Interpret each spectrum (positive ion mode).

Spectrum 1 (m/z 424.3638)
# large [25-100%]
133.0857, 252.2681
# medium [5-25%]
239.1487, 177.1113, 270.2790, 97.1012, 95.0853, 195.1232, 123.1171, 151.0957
Likely Laureth-5, CCCCCCCCCCCCOCCOCCOCCOCCOCCO or a close isomer (C22H46O6, [M+NH4]+). Class: Organooxygen compounds. tR 19.2 min.
Assigned peaks: 95.0853 C7H11+; 97.1012 C7H13+; 123.1171 C9H15+; 151.0957 C6H15O4+; 195.1232 C8H19O5+; 239.1487 C10H23O6+
Ranked candidates for C22H46O6 [M+NH4]+: Laureth-5, CCCCCCCCCCCCOCCOCCOCCOCCOCCO, p=0.46; something else, p=0.54

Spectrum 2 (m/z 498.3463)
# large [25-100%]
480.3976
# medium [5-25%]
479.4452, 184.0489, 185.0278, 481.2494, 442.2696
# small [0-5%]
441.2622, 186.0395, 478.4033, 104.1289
Ion formula probably C24H51NO7P+. The selected precursor is its M+2 isotope peak. tR 19.2 min.

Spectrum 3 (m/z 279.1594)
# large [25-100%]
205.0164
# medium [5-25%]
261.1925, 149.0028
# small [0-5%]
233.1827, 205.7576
The ion is C16H23O4+. This scan alone may not settle the call. Some main peaks are unassigned, so the spectrum may be mixed. tR 19.7 min.

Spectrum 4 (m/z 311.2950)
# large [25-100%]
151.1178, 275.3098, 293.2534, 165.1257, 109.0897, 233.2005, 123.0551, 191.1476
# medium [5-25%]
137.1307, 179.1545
Ion formula probably C20H39O2+. Some main peaks are unassigned, so the spectrum may be mixed. tR 18.5 min.

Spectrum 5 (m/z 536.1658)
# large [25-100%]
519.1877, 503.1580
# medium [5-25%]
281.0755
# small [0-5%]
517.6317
Likely siloxane background ion. This scan alone may not settle the call. tR 19.8 min.

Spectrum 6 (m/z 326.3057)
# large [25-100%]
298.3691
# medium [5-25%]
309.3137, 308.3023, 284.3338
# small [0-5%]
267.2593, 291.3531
The ion is C20H40NO2+. Some main peaks are unassigned, so the spectrum may be mixed. tR 19.2 min.

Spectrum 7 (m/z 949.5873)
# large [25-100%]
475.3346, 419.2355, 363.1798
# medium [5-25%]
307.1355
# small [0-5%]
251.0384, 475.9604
Ion formula probably C56H87O8P2+. This scan alone may not settle the call. tR 19.6 min.
Ranked candidates for C28H43O4P [2M+H]+: bis(2,4-ditert-butylphenyl) hydrogen phosphate, CC(C)(C)c1ccc(OP(=O)(O)Oc2ccc(C(C)(C)C)cc2C(C)(C)C)c(C(C)(C)C)c1, p=0.29; bis(2,6-ditert-butylphenyl) hydrogen phosphate, CC(C)(C)c1cccc(C(C)(C)C)c1OP(=O)(O)Oc1c(C(C)(C)C)cccc1C(C)(C)C, p=0.03; something else, p=0.68

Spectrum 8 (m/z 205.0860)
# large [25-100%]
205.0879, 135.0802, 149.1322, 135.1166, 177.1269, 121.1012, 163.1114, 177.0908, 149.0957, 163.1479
The ion is C12H13O3+. tR 20.1 min.

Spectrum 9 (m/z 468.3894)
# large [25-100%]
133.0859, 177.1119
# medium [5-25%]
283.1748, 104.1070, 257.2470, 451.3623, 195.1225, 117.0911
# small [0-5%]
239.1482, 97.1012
[M+NH4]+ of C24H50O7; a weak lead is Hexaethylene glycol monododecyl ether, CCCCCCCCCCCCOCCOCCOCCOCCOCCOCCO or something close to it. Class: Organooxygen compounds. tR 18.8 min.
Assigned peaks: 97.1012 C7H13+; 117.0911 C6H13O2+; 195.1225 C8H19O5+; 239.1482 C10H23O6+; 257.2470 C16H33O2+; 283.1748 C12H27O7+; 451.3623 C24H51O7+
Ranked candidates for C24H50O7 [M+NH4]+: Hexaethylene glycol monododecyl ether, CCCCCCCCCCCCOCCOCCOCCOCCOCCOCCO, p=0.43; something else, p=0.57

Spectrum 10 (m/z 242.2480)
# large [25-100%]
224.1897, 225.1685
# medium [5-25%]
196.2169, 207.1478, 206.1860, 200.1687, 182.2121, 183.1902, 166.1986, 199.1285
The ion is C15H32NO+. This scan alone may not settle the call. Some main peaks are unassigned, so the spectrum may be mixed. tR 19.8 min.

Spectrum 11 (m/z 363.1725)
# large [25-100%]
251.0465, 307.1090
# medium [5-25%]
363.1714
Likely formula C20H27O4P ([M+H]+, ion C20H28O4P+). Class: Organic phosphoric acids and derivatives. tR 17.8 min.
Assigned peaks: 251.0465 C12H12O4P+; 307.1090 C16H20O4P+; 363.1714 C20H28O4P+ (precursor)
Ranked candidates for C20H27O4P [M+H]+: bis(4-tert-butylphenyl) hydrogen phosphate, CC(C)(C)c1ccc(OP(=O)(O)Oc2ccc(C(C)(C)C)cc2)cc1, p=0.28; bis(2-tert-butylphenyl) hydrogen phosphate, CC(C)(C)c1ccccc1OP(=O)(O)Oc1ccccc1C(C)(C)C, p=0.08; something else, p=0.64

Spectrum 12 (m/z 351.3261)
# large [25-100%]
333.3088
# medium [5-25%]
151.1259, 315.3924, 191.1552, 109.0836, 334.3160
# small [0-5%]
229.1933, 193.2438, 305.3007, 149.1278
Ion formula probably C23H43O2+. This scan alone may not settle the call. Some main peaks are unassigned, so the spectrum may be mixed. tR 17.9 min.

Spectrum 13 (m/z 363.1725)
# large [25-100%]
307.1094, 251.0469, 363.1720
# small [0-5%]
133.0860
Likely formula C20H27O4P ([M+H]+, ion C20H28O4P+). Class: Organic phosphoric acids and derivatives. tR 19.4 min.
Assigned peaks: 251.0469 C12H12O4P+; 307.1094 C16H20O4P+; 363.1720 C20H28O4P+ (precursor)
Ranked candidates for C20H27O4P [M+H]+: bis(4-tert-butylphenyl) hydrogen phosphate, CC(C)(C)c1ccc(OP(=O)(O)Oc2ccc(C(C)(C)C)cc2)cc1, p=0.28; bis(2-tert-butylphenyl) hydrogen phosphate, CC(C)(C)c1ccccc1OP(=O)(O)Oc1ccccc1C(C)(C)C, p=0.08; something else, p=0.64

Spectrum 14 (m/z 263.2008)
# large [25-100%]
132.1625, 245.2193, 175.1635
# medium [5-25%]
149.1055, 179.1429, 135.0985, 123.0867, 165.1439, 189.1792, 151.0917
The ion is C17H27O2+. This scan alone may not settle the call. Some main peaks are unassigned, so the spectrum may be mixed. tR 19.0 min.

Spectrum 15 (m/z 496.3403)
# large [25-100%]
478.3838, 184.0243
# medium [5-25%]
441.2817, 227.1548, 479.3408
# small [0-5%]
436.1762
Ion formula probably C24H51NO7P+. tR 18.2 min.

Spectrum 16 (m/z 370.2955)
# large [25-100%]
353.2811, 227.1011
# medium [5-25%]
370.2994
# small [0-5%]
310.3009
Ion formula probably C21H40NO4+. This scan alone may not settle the call. Some main peaks are unassigned, so the spectrum may be mixed. tR 17.8 min.

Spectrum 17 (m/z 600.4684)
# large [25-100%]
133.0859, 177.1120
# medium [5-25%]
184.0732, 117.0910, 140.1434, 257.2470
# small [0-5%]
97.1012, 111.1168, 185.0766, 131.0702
[M+NH4]+ of C30H62O10; a weak lead is Polidocanol, CCCCCCCCCCCCOCCOCCOCCOCCOCCOCCOCCOCCOCCO or something close to it. Class: Organooxygen compounds. tR 17.9 min.
Assigned peaks: 97.1012 C7H13+; 111.1168 C8H15+; 117.0910 C6H13O2+; 133.0859 C6H13O3+; 177.1120 C8H17O4+; 184.0732 C9H12O4+•; 257.2470 C16H33O2+
Ranked candidates for C30H62O10 [M+NH4]+: Polidocanol, CCCCCCCCCCCCOCCOCCOCCOCCOCCOCCOCCOCCOCCO, p=0.57; something else, p=0.43

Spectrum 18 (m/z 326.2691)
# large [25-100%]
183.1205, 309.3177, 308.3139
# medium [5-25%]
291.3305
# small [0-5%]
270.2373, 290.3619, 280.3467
Ion formula probably C19H36NO3+. This scan alone may not settle the call. Some main peaks are unassigned, so the spectrum may be mixed. tR 18.2 min.

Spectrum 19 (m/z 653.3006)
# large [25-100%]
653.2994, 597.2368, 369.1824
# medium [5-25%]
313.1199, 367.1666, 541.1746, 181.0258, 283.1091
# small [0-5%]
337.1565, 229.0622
Ion formula probably C33H51O9P2+. tR 20.2 min.
Assigned peaks: 181.0258 C5H10O5P+; 283.1091 C14H20O4P+; 313.1199 C15H22O5P+; 369.1824 C19H30O5P+; 541.1746 C25H35O9P2+; 597.2368 C29H43O9P2+; 653.2994 C33H51O9P2+ (precursor)

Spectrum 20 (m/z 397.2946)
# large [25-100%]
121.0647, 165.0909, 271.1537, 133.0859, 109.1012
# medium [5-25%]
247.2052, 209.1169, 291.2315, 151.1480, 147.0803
[M+H]+ of C23H40O5; a weak lead is nonoxynol 4, CCCCCCCCCc1ccc(OCCOCCOCCOCCO)cc1 or something close to it. tR 17.5 min.
Assigned peaks: 109.1012 C8H13+; 121.0647 C8H9O+; 147.0803 C10H11O+; 151.1480 C11H19+; 165.0909 C10H13O2+; 209.1169 C12H17O3+; 247.2052 C17H27O+; 271.1537 C14H23O5+; 291.2315 C19H31O2+
Ranked candidates for C23H40O5 [M+H]+: nonoxynol 4, CCCCCCCCCc1ccc(OCCOCCOCCOCCO)cc1, p=0.05; CCCCCCC(C)(C)c1ccc(OCCOCCOCCOCCO)cc1, p=0.05; something else, p=0.90

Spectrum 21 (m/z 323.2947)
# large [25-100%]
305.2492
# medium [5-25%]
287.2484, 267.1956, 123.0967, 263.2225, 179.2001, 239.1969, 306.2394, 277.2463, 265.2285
The ion is C21H39O2+. This scan alone may not settle the call. Some main peaks are unassigned, so the spectrum may be mixed. tR 18.4 min.

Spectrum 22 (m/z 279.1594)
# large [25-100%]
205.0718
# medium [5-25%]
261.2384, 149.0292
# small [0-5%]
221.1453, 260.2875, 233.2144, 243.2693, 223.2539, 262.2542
The ion is C16H23O4+. This scan alone may not settle the call. Some main peaks are unassigned, so the spectrum may be mixed. tR 18.6 min.

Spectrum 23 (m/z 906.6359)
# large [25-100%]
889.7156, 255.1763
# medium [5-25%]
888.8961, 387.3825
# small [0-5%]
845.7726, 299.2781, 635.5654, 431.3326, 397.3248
Ion formula probably C44H92NO17+. This scan alone may not settle the call. Some main peaks are unassigned, so the spectrum may be mixed. tR 18.3 min.

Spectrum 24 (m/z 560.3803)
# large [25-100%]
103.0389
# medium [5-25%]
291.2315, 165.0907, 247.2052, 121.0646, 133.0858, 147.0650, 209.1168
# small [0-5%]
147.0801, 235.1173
[M+NH4]+ of C29H50O9; a weak lead is CCCCCCCCCc1ccc(OCCOCCOCCOCCOCCOCCOCC(=O)O)cc1 or something close to it. tR 18.7 min.
Assigned peaks: 103.0389 C4H7O3+; 121.0646 C8H9O+; 133.0858 C6H13O3+; 147.0650 C6H11O4+; 147.0801 C10H11O+; 165.0907 C10H13O2+; 209.1168 C12H17O3+; 235.1173 C10H19O6+; 247.2052 C17H27O+; 291.2315 C19H31O2+
Ranked candidates for C29H50O9 [M+NH4]+: CCCCCCCCCc1ccc(OCCOCCOCCOCCOCCOCCOCC(=O)O)cc1, p=0.13; CCC(C)CCC(CC)c1ccc(OCCOCCOCCOCCOCCOCCOCC(=O)O)cc1, p=0.06; something else, p=0.81

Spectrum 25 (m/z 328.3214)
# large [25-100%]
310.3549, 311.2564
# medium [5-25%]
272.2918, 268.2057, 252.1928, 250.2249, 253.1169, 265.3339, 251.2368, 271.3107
Ion formula probably C20H42NO2+. tR 18.8 min.

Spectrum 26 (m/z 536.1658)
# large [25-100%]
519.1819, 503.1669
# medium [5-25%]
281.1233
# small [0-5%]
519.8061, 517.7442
Likely siloxane background ion. This scan alone may not settle the call. tR 18.6 min.

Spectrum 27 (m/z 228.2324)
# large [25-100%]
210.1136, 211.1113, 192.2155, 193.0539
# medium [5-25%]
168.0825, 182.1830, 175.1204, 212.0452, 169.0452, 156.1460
Ion formula probably C14H30NO+. Some main peaks are unassigned, so the spectrum may be mixed. tR 19.7 min.

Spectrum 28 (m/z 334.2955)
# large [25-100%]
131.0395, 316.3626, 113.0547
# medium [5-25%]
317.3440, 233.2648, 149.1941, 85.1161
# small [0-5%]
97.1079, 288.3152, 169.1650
Ion formula probably C18H40NO4+. This scan alone may not settle the call. Some main peaks are unassigned, so the spectrum may be mixed. tR 18.2 min.

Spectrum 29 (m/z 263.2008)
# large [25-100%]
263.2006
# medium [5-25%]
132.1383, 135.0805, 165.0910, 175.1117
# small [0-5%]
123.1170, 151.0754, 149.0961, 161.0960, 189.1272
Likely formula C17H26O2 ([M+H]+, ion C17H27O2+). tR 20.1 min.
Assigned peaks: 123.1170 C9H15+; 135.0805 C9H11O+; 149.0961 C10H13O+; 151.0754 C9H11O2+; 161.0960 C11H13O+; 165.0910 C10H13O2+; 175.1117 C12H15O+; 189.1272 C13H17O+; 263.2006 C17H27O2+ (precursor)

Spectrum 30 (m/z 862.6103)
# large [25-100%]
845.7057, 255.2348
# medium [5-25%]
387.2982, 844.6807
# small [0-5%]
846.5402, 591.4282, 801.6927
Ion formula probably C42H88NO16+. This scan alone may not settle the call. Some main peaks are unassigned, so the spectrum may be mixed. tR 18.5 min.

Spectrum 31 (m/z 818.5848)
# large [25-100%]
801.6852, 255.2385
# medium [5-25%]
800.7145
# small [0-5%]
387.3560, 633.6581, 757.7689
Ion formula probably C40H84NO15+. This scan alone may not settle the call. Some main peaks are unassigned, so the spectrum may be mixed. tR 18.6 min.

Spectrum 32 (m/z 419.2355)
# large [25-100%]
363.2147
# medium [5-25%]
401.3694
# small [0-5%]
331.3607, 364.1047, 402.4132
Ion formula probably C24H36O4P+. This scan alone may not settle the call. Some main peaks are unassigned, so the spectrum may be mixed. tR 17.6 min.

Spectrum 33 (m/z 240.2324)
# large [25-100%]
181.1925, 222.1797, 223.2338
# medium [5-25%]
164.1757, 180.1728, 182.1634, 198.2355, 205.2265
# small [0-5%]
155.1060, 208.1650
The ion is C15H30NO+. This scan alone may not settle the call. Some main peaks are unassigned, so the spectrum may be mixed. tR 18.9 min.

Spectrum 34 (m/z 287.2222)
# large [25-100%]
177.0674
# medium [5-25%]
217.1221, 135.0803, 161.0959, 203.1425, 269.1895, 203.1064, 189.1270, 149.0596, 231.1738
Ion formula probably C16H31O4+. This scan alone may not settle the call. tR 17.8 min.

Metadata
Sample origin: Homo sapiens
Mass spectrometer: LTQ Orbitrap Velos
Sample metadata: time: 36 h; material: primary lung fibroblasts; method: lipidomics LC-MS/MS, HSST3 column, positive mode; treatment: mock infection (control)
Project: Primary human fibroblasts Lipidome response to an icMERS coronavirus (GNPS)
